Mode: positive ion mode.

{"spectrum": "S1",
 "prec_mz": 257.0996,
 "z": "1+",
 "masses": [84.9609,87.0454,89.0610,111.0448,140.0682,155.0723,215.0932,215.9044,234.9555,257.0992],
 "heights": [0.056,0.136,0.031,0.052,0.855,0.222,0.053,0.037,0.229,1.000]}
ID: Best ion formula, uncertain: C10H18NaO6+. This ion alone may not settle the call. Observed at 79 s.

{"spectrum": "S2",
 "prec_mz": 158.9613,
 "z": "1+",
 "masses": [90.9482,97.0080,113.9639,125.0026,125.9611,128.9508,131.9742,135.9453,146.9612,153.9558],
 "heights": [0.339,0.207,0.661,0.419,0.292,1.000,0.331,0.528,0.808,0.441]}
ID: Likely inorganic or metal-containing ion. Estimated probability 0.80. Observed at 76 s.

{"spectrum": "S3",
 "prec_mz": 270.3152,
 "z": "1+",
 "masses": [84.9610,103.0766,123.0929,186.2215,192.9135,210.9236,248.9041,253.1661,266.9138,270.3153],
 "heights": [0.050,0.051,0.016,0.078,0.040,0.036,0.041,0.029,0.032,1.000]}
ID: Best ion formula, uncertain: C18H40N+. This scan alone may not settle the call. Observed at 77 s.

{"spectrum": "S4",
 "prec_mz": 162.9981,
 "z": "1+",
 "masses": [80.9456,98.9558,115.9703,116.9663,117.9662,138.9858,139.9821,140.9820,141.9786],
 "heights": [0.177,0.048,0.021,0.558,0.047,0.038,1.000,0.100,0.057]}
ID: Likely inorganic or metal-containing ion. Estimated probability 0.80. Observed at 77 s.

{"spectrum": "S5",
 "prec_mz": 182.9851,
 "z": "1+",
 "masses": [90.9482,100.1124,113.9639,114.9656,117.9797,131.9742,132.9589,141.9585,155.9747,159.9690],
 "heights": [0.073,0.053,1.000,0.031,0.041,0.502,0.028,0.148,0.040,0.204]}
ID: Likely inorganic or metal-containing ion. Estimated probability 0.80. Observed at 77 s.

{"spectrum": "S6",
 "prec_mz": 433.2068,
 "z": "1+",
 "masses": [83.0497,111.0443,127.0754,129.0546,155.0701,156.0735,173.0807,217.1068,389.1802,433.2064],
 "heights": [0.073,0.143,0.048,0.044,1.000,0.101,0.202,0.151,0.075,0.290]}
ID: [M+H]+ of C20H32O10; best candidate, uncertain: 1,4,7,14,17,20-hexaoxacyclohexacosane-8,13,21,26-tetrone, O=C1CCCCC(=O)OCCOCCOC(=O)CCCCC(=O)OCCOCCO1. Class: Carboxylic acids and derivatives. Estimated probability 0.67. Observed at 75 s.
Peak formulas, by exact mass: 83.0497 = C5H7O+; 111.0443 = C6H7O2+; 127.0754 = C7H11O2+; 129.0546 = C6H9O3+; 155.0701 = C8H11O3+; 173.0807 = C8H13O4+; 217.1068 = C10H17O5+; 389.1802 = C18H29O9+ (C2H4O lost); 433.2064 = precursor
Chance of each structure for C20H32O10 [M+H]+: 1,4,7,14,17,20-hexaoxacyclohexacosane-8,13,21,26-tetrone, O=C1CCCCC(=O)OCCOCCOC(=O)CCCCC(=O)OCCOCCO1 67%; not listed 33%

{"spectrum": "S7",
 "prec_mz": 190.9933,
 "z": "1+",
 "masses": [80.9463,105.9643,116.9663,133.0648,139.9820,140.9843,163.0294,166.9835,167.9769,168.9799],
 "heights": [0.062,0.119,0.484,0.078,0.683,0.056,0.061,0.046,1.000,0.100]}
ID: Likely inorganic or metal-containing ion. Estimated probability 0.80. Observed at 78 s.

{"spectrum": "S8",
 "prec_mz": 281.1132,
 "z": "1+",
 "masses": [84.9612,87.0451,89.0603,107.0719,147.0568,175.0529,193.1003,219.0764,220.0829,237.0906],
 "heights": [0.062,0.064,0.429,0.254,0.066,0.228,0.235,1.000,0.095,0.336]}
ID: Best ion formula, uncertain: C13H17N2O5+. This scan alone may not settle the call. Estimated probability 0.73. Observed at 77 s.
Peak formulas, by exact mass: 87.0451 = C4H7O2+; 89.0603 = C4H9O2+; 107.0719 = C4H11O3+; 147.0568 = C8H7N2O+; 219.0764 = C11H11N2O3+ (C2H6O2 lost)
Chance of each structure for C13H18N2O6 [M+H-H2O]+: Cc1ccc(NC(=O)OCCO)cc1NC(=O)OCCO 16%; not listed 84%

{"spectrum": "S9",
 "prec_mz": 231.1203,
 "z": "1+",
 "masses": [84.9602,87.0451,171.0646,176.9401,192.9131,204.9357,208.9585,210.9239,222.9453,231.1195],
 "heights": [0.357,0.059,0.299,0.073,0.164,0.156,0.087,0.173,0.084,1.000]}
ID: Best ion formula, uncertain: C9H20NaO5+. This scan alone may not settle the call. Observed at 75 s.

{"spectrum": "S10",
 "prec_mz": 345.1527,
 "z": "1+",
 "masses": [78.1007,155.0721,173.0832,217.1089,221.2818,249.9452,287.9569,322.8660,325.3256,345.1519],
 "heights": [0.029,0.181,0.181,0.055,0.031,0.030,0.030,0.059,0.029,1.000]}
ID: Best ion formula, uncertain: C14H26NaO8+. This ion alone may not settle the call. Estimated probability 0.85. Observed at 79 s.
Peak formulas, by exact mass: 155.0721 = C8H11O3+; 173.0832 = C8H13O4+; 217.1089 = C10H17O5+; 345.1519 = precursor

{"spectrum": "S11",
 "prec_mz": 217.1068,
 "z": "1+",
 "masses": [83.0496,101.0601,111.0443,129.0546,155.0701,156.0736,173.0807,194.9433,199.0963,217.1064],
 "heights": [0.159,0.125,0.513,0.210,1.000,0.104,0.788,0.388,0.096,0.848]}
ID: Best ion formula, uncertain: C10H17O5+. Estimated probability 0.86. Observed at 76 s.
Peak formulas, by exact mass: 83.0496 = C5H7O+; 101.0601 = C5H9O2+; 111.0443 = C6H7O2+; 129.0546 = C6H9O3+ (C4H8O2 lost); 155.0701 = C8H11O3+ (C2H6O2 lost); 173.0807 = C8H13O4+ (C2H4O lost); 199.0963 = C10H15O4+ (H2O lost); 217.1064 = precursor

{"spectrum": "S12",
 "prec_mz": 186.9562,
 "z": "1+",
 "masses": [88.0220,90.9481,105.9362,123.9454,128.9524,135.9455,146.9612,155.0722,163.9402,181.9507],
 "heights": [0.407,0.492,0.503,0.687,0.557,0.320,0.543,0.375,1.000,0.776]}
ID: Likely inorganic or metal-containing ion. Estimated probability 0.80. Observed at 80 s.

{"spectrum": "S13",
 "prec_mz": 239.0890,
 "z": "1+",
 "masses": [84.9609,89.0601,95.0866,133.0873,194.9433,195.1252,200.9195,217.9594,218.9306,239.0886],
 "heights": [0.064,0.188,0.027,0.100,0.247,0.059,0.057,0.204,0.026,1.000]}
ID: Best ion formula, uncertain: C10H16NaO5+. This ion alone may not settle the call. Observed at 76 s.

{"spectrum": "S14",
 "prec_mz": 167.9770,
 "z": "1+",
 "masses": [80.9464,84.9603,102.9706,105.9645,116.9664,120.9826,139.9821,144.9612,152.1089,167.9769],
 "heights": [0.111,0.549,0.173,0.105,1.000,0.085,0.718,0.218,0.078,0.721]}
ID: Likely inorganic or metal-containing ion. Estimated probability 0.80. Observed at 75 s.

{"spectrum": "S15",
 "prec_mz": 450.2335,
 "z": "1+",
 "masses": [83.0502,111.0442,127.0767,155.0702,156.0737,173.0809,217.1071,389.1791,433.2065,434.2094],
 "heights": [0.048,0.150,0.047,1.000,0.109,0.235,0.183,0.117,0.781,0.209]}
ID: [M+NH4]+ of C20H32O10, probably 1,4,7,14,17,20-hexaoxacyclohexacosane-8,13,21,26-tetrone, O=C1CCCCC(=O)OCCOCCOC(=O)CCCCC(=O)OCCOCCO1. Class: Carboxylic acids and derivatives. Estimated probability 0.74. Observed at 76 s.
Peak formulas, by exact mass: 83.0502 = C5H7O+; 111.0442 = C6H7O2+; 127.0767 = C7H11O2+; 155.0702 = C8H11O3+; 173.0809 = C8H13O4+; 217.1071 = C10H17O5+; 389.1791 = C18H29O9+ (C2H7NO lost); 433.2065 = C20H33O10+ (NH3 lost)
Chance of each structure for C20H32O10 [M+NH4]+: 1,4,7,14,17,20-hexaoxacyclohexacosane-8,13,21,26-tetrone, O=C1CCCCC(=O)OCCOCCOC(=O)CCCCC(=O)OCCOCCO1 74%; not listed 26%

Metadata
Source: Homo sapiens
Mass spectrometer: Q Exactive
Study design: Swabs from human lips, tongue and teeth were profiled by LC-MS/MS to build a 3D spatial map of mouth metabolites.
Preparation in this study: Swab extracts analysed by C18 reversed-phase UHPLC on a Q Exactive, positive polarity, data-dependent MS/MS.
Method: C18 RP-UHPLC, Q Exactive, positive mode
Material: mouth swab
Dataset: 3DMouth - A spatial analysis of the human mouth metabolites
Keywords: Human, Swab, Mouth, Teeth
